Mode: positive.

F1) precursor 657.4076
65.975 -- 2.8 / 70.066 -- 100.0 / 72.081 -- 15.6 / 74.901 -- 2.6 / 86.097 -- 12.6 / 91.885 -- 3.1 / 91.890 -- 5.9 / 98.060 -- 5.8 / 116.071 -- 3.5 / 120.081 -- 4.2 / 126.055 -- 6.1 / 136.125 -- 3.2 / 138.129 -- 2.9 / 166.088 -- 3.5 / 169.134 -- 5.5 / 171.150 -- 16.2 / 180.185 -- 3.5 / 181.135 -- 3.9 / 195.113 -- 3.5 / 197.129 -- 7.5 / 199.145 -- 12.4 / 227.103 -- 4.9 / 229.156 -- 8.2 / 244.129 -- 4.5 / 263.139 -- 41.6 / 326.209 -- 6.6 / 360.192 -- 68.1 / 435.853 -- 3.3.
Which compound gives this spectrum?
Fragments with one fitting formula: 171.150 C9H19N2O+, 169.134 C9H17N2O+, 126.055 C6H8NO2+, 98.060 C5H8NO+, 86.097 C5H12N+, 72.081 C4H10N+, 70.066 C4H8N+. Ranked ion formulas (unconfirmed): C32H57N4O10+ (score 0.10, explains 94%). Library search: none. RT = 338 s

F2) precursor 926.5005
70.066 -- 100.0 [C4H8N+] / 72.081 -- 16.1 [C4H10N+] / 84.045 -- 3.1 / 86.097 -- 7.3 [C5H12N+] / 98.060 -- 12.1 [C5H8NO+] / 101.071 -- 3.3 / 120.081 -- 17.9 [C8H10N+] / 126.055 -- 9.2 [C6H8NO2+] / 148.060 -- 6.7 [C5H10NO4+] / 167.118 -- 2.7 / 169.134 -- 25.2 [C9H17N2O+] / 181.098 -- 2.5 / 195.113 -- 4.4 [C10H15N2O2+] / 197.129 -- 14.0 [C10H17N2O2+] / 208.109 -- 2.4 / 209.093 -- 3.6 / 217.134 -- 15.9 [C13H17N2O+] / 242.150 -- 2.1 / 245.112 -- 7.2 / 245.130 -- 9.8 / 294.180 -- 2.4 / 342.181 -- 8.2 [C19H24N3O3+] / 355.160 -- 2.1 / 358.212 -- 3.0 / 455.267 -- 2.7.
What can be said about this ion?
Tentatively CCC(C)C(NC(=O)C(Cc1ccccc1)NC(=O)C1CCCN1C(=O)C1CCCN1C(=O)C(N)C(C)C)C(=O)NC(CCC(N)=O)C(=O)N1CCCC1C(=O)NC(CCC(=O)O)C(=O)O or a related isomer (C45H67N9O12, [M+H]+). RT = 324 s.
Candidates for C45H67N9O12 [M+H]+, with the chance of each: CCC(C)C(NC(=O)C(Cc1ccccc1)NC(=O)C1CCCN1C(=O)C1CCCN1C(=O)C(N)C(C)C)C(=O)NC(CCC(N)=O)C(=O)N1CCCC1C(=O)NC(CCC(=O)O)C(=O)O (0.15); CC(C)CC(NC(=O)C(Cc1ccccc1)NC(=O)C1CCCN1C(=O)C1CCCN1C(=O)C(N)C(C)C)C(=O)NC(CCC(N)=O)C(=O)N1CCCC1C(=O)NC(CCC(=O)O)C(=O)O (in silico) (0.04); something else (0.81)

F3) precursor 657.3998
70.066 -- 75.8 [C4H8N+] / 72.081 -- 22.8 [C4H10N+] / 86.097 -- 4.0 / 91.889 -- 2.1 / 98.060 -- 9.1 [C5H8NO+] / 120.081 -- 3.0 / 126.055 -- 8.9 [C6H8NO2+] / 166.087 -- 2.8 / 167.118 -- 2.8 / 169.134 -- 8.9 [C9H17N2O+] / 171.149 -- 21.4 [C9H19N2O+] / 195.114 -- 5.0 [C10H15N2O2+] / 197.129 -- 7.9 [C10H17N2O2+] / 199.144 -- 22.2 [C10H19N2O2+] / 229.155 -- 2.1 / 263.139 -- 72.8 [C14H19N2O3+] / 296.198 -- 2.5 / 298.213 -- 2.0 / 326.208 -- 2.3 / 360.192 -- 100.0 [C19H26N3O4+].
Annotation?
Tentatively CC(C)C(N)C(=O)NC(C(=O)NC(C(=O)N1CCCC1C(=O)N1CCCC1C(=O)NC(Cc1ccccc1)C(=O)O)C(C)C)C(C)C or a related isomer (C34H52N6O7, [M+H]+). Class: Polypeptides. RT = 333 s.
Candidates for C34H52N6O7 [M+H]+, with the chance of each: CC(C)C(N)C(=O)NC(C(=O)NC(C(=O)N1CCCC1C(=O)N1CCCC1C(=O)NC(Cc1ccccc1)C(=O)O)C(C)C)C(C)C (0.68); something else (0.32)

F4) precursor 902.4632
70.066 -- 84.0 [C4H8N+] / 86.097 -- 11.0 [C5H12N+] / 120.081 -- 50.5 [C8H10N+] / 125.071 -- 3.4 / 167.082 -- 14.1 [C8H11N2O2+] / 183.149 -- 4.7 [C10H19N2O+] / 184.109 -- 10.8 [C8H14N3O2+] / 195.077 -- 7.7 [C9H11N2O3+] / 201.123 -- 6.1 [C9H17N2O3+] / 207.113 -- 3.8 / 212.103 -- 44.3 [C9H14N3O3+] / 217.098 -- 5.4 [C12H13N2O2+] / 217.133 -- 2.6 / 229.155 -- 100.0 [C11H21N2O3+] / 235.108 -- 2.4 / 264.135 -- 2.0 / 309.145 -- 4.1 / 332.125 -- 7.0 / 350.135 -- 9.9 [C16H20N3O6+] / 435.226 -- 2.8 / 440.251 -- 15.0.
Identity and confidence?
Tentatively CCC(C)C(NC(=O)C1CCCN1C(=O)C(CC(N)=O)NC(=O)C1CCCN1C(=O)C(NC(=O)C(CC(=O)O)NC(=O)C(CO)NC(=O)C(N)Cc1ccccc1)C(C)CC)C(=O)O or a related isomer (C42H63N9O13, [M+H]+). Class: Peptidomimetics. RT = 325 s.
Candidates for C42H63N9O13 [M+H]+, with the chance of each: CCC(C)C(NC(=O)C1CCCN1C(=O)C(CC(N)=O)NC(=O)C1CCCN1C(=O)C(NC(=O)C(CC(=O)O)NC(=O)C(CO)NC(=O)C(N)Cc1ccccc1)C(C)CC)C(=O)O (0.28); CCC(C)C(NC(=O)C(CC(=O)O)NC(=O)C(CO)NC(=O)C(N)Cc1ccccc1)C(=O)N1CCCC1C(=O)NC(CC(N)=O)C(=O)N1CCCC1C(=O)NC(CC(C)C)C(=O)O (in silico) (0.03); something else (0.69)

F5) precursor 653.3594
61.012 -- 2.6 / 68.973 -- 2.6 / 70.066 -- 100.0 [C4H8N+] / 72.081 -- 8.7 [C4H10N+] / 84.045 -- 3.9 / 84.081 -- 2.9 / 86.097 -- 15.3 [C5H12N+] / 87.056 -- 4.5 [C3H7N2O+] / 91.884 -- 3.3 / 91.889 -- 6.5 / 101.071 -- 3.7 / 110.072 -- 3.6 / 115.087 -- 16.6 [C5H11N2O+] / 116.071 -- 4.6 [C5H10NO2+] / 120.081 -- 4.3 [C8H10N+] / 127.087 -- 5.5 [C6H11N2O+] / 133.837 -- 3.0 / 143.081 -- 3.0 / 173.129 -- 6.7 [C8H17N2O2+] / 183.113 -- 3.5 / 183.150 -- 6.1 [C10H19N2O+] / 198.049 -- 3.1 / 198.124 -- 8.3 [C9H16N3O2+] / 200.140 -- 3.7 / 226.119 -- 33.4 [C10H16N3O3+] / 243.109 -- 3.8 / 244.130 -- 6.1 / 245.133 -- 4.1 / 252.894 -- 3.5 / 280.127 -- 4.3 / 312.169 -- 3.6 / 340.164 -- 18.8 / 453.246 -- 5.7 [C20H33N6O6+] / 603.530 -- 3.4 / 622.193 -- 4.1.
Identity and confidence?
C29H49N8O9+; most likely C29H48N8O9 as [M+H]+. No structure assigned. RT = 332 s

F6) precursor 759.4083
70.066 -- 100.0 [C4H8N+] / 71.069 -- 4.4 / 72.081 -- 20.8 [C4H10N+] / 86.060 -- 25.0 [C4H8NO+] / 86.097 -- 5.2 [C5H12N+] / 91.886 -- 2.1 / 120.081 -- 6.3 [C8H10N+] / 127.087 -- 43.9 [C6H11N2O+] / 129.102 -- 2.8 / 143.082 -- 18.7 [C6H11N2O2+] / 143.118 -- 7.4 [C7H15N2O+] / 155.082 -- 26.5 [C7H11N2O2+] / 166.087 -- 2.6 / 169.097 -- 2.4 / 171.077 -- 74.7 [C7H11N2O3+] / 188.103 -- 11.2 [C7H14N3O3+] / 199.108 -- 10.8 [C9H15N2O3+] / 200.112 -- 3.7 / 217.134 -- 12.4 [C13H17N2O+] / 218.137 -- 5.4 / 227.103 -- 13.3 [C10H15N2O4+] / 228.102 -- 6.6 [C14H14NO2+] / 229.118 -- 4.6 [C10H17N2O4+] / 242.150 -- 14.3 [C11H20N3O3+] / 245.129 -- 2.9 / 263.139 -- 39.0 [C14H19N2O3+] / 270.145 -- 16.1 [C12H20N3O4+] / 299.172 -- 8.5 / 303.134 -- 2.1 / 320.161 -- 14.9 / 327.167 -- 13.8 / 344.182 -- 11.5 / 345.185 -- 9.6 / 412.257 -- 2.1 / 440.253 -- 2.4 / 589.297 -- 3.9.
Which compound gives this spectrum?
Tentative composition C36H55N8O10+. Another ion of the same compound would help confirm this. RT = 329 s

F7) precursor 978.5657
70.066 -- 96.8 [C4H8N+] / 83.091 -- 2.1 / 84.045 -- 2.8 / 86.097 -- 8.5 [C5H12N+] / 91.891 -- 4.1 / 98.060 -- 7.0 [C5H8NO+] / 101.071 -- 2.9 / 115.087 -- 15.5 [C5H11N2O+] / 126.055 -- 5.8 [C6H8NO2+] / 129.066 -- 2.5 / 156.078 -- 2.2 / 167.119 -- 2.8 / 173.129 -- 7.3 [C8H17N2O2+] / 183.150 -- 2.3 / 195.112 -- 3.3 / 198.124 -- 7.4 [C9H16N3O2+] / 200.140 -- 2.6 / 211.143 -- 2.0 / 226.084 -- 3.1 / 226.119 -- 46.1 [C10H16N3O3+] / 229.155 -- 67.5 [C11H21N2O3+] / 243.109 -- 2.9 / 295.141 -- 2.4 / 312.167 -- 3.7 / 323.137 -- 2.8 / 326.169 -- 4.6 [C11H20N9O3+] / 326.208 -- 100.0 / 340.162 -- 32.1 / 357.188 -- 2.2 / 425.253 -- 3.9 / 453.245 -- 6.2 / 472.369 -- 2.2.
Annotation?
Tentative composition C45H76N11O13+. RT = 329 s

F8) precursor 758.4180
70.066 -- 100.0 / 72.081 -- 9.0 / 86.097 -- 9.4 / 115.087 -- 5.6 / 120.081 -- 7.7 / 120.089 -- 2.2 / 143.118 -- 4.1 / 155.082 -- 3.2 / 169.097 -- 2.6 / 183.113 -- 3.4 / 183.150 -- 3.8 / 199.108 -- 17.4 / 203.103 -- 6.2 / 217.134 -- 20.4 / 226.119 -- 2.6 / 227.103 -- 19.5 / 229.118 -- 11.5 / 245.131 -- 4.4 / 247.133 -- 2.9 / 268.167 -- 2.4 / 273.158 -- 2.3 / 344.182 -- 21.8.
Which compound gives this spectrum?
Fragments with one fitting formula: 120.081 C8H10N+, 115.087 C5H11N2O+, 86.097 C5H12N+, 72.081 C4H10N+, 70.066 C4H8N+. Ranked ion formulas (unconfirmed): C47H56N3O6+ (score 0.09, explains 97%). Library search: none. RT = 334 s

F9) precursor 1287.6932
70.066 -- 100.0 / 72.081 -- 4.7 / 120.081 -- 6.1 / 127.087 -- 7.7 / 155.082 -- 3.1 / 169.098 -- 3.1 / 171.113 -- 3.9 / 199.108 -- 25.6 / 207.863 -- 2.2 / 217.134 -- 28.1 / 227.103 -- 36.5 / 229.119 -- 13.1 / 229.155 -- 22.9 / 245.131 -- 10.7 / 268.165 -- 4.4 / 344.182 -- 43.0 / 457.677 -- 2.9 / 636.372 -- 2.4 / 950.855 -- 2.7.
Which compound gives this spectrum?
Fragments with one fitting formula: 127.087 C6H11N2O+, 120.081 C8H10N+, 70.066 C4H8N+. No confident formula. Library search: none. RT = 322 s

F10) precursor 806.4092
70.066 -- 84.0 [C4H8N+] / 72.081 -- 4.6 [C4H10N+] / 86.097 -- 4.1 [C5H12N+] / 91.887 -- 2.6 / 120.081 -- 40.5 [C8H10N+] / 141.103 -- 10.0 [C7H13N2O+] / 148.061 -- 3.5 / 169.098 -- 12.4 [C8H13N2O2+] / 217.134 -- 25.3 [C13H17N2O+] / 219.150 -- 17.1 [C13H19N2O+] / 245.077 -- 2.0 / 245.113 -- 100.0 [C10H17N2O5+] / 247.145 -- 11.7 [C14H19N2O2+] / 288.173 -- 3.9 / 316.166 -- 3.1 / 489.236 -- 2.9.
Best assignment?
Likely CC(NC(=O)C(NC(=O)C(N)Cc1ccccc1)C(C)C)C(=O)N1CCCC1C(=O)NC(Cc1ccccc1)C(=O)N1CCCC1C(=O)NC(CCC(=O)O)C(=O)O or a close isomer (C41H55N7O10, [M+H]+). Class: Carboxylic acids and derivatives. RT = 330 s.
Candidates for C41H55N7O10 [M+H]+, with the chance of each: CC(NC(=O)C(NC(=O)C(N)Cc1ccccc1)C(C)C)C(=O)N1CCCC1C(=O)NC(Cc1ccccc1)C(=O)N1CCCC1C(=O)NC(CCC(=O)O)C(=O)O (0.74); something else (0.26)

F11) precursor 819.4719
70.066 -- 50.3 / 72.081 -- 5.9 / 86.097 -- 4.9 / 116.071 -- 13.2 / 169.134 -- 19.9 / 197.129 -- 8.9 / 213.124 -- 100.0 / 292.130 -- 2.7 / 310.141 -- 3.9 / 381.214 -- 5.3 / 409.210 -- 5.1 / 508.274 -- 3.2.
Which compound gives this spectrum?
Fragments with one fitting formula: 169.134 C9H17N2O+, 116.071 C5H10NO2+, 72.081 C4H10N+, 70.066 C4H8N+. No confident formula. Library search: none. RT = 331 s

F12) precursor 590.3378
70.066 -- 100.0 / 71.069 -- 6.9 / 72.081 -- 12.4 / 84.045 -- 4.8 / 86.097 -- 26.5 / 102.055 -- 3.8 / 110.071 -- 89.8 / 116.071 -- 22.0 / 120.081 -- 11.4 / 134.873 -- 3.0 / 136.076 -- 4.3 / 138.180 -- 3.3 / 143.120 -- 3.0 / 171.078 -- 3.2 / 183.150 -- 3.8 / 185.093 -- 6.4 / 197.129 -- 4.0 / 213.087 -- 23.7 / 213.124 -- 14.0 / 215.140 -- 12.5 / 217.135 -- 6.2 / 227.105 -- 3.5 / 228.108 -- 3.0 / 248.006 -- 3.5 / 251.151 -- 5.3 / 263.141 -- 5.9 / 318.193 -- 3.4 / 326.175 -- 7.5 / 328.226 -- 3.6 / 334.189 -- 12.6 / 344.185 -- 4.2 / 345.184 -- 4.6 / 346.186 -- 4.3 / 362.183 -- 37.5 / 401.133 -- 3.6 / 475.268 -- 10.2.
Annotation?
Fragments with one fitting formula: 120.081 C8H10N+, 116.071 C5H10NO2+, 110.071 C5H8N3+, 86.097 C5H12N+, 72.081 C4H10N+, 70.066 C4H8N+. No confident formula. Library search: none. RT = 320 s

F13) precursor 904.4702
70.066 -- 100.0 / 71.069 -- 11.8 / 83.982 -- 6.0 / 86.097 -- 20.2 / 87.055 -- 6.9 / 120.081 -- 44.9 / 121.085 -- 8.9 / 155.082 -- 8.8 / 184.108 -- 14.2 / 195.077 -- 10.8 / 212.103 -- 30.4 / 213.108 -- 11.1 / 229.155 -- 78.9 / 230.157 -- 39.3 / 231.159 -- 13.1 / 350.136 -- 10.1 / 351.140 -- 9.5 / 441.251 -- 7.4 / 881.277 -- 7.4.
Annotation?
C42H64N9O13+; most likely C42H63N9O13 as [M+H]+. No structure assigned. What was isolated is the M+2 isotope of that ion. RT = 326 s

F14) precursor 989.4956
60.045 -- 2.0 / 70.066 -- 70.7 [C4H8N+] / 86.097 -- 13.4 [C5H12N+] / 87.056 -- 2.5 / 120.081 -- 12.5 [C8H10N+] / 125.071 -- 2.7 / 162.091 -- 2.4 / 167.082 -- 13.5 [C8H11N2O2+] / 183.149 -- 3.9 / 184.108 -- 8.9 [C8H14N3O2+] / 195.077 -- 8.1 [C9H11N2O3+] / 201.123 -- 2.3 / 203.066 -- 2.9 / 207.113 -- 41.9 [C11H15N2O2+] / 212.103 -- 40.1 [C9H14N3O3+] / 229.155 -- 100.0 [C11H21N2O3+] / 235.108 -- 10.2 [C12H15N2O3+] / 264.135 -- 2.0 / 275.176 -- 3.1 / 309.145 -- 4.0 / 343.199 -- 2.1 / 437.167 -- 2.5 / 440.251 -- 15.4.
Annotation?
Tentative composition C45H69N10O15+. RT = 335 s

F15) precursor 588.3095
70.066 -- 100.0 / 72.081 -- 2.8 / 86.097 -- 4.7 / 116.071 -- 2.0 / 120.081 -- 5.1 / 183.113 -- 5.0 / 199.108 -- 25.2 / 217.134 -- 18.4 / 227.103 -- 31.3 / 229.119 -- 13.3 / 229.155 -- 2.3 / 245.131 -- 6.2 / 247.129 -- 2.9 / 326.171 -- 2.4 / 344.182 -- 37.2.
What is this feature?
Fragments with one fitting formula: 120.081 C8H10N+, 70.066 C4H8N+. No confident formula. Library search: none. RT = 322 s

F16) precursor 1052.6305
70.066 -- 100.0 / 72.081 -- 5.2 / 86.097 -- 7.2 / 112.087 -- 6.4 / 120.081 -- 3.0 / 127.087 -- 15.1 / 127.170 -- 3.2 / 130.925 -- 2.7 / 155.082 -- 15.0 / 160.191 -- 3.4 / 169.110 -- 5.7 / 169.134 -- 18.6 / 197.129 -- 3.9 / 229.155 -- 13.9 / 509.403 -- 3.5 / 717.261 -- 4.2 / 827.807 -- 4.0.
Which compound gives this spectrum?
Fragments with one fitting formula: 169.134 C9H17N2O+, 155.082 C7H11N2O2+, 127.087 C6H11N2O+, 112.087 C5H10N3+, 86.097 C5H12N+, 72.081 C4H10N+, 70.066 C4H8N+. No confident formula. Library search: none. RT = 333 s

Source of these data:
Sample origin: Bacteroides thetaiotaomicron
Instrument: Q Exactive
Preparation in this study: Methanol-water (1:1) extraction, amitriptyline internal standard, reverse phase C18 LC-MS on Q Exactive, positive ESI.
Treatment: IQ
Strain: VPI-5482
Extract: methanol-water (1:1)
Method: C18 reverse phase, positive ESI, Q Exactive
Medium: diluted BHI
Dose: 100 uL
Setting: anaerobic
Time: 0 h
Material: culture supernatant
Dataset: Bacteroides thetaiotaomicron
